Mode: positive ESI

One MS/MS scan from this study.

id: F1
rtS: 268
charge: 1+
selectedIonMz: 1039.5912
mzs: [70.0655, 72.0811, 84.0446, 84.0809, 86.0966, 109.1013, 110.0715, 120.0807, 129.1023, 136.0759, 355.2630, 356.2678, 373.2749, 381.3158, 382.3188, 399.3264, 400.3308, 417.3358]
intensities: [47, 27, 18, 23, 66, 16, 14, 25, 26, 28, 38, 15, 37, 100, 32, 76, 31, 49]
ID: Low-mass fragments fit 136.0759 C8H10NO+, 120.0807 C8H10N+, 109.1013 C8H13+, 86.0966 C5H12N+, 84.0809 C5H10N+, 84.0446 C4H6NO+, 72.0811 C4H10N+, 70.0655 C4H8N+. Commonly read as 136.0759 (tyrosine immonium), 120.0807 (phenylalanine immonium), 86.0966 (leucine or isoleucine immonium), though other structures fit.
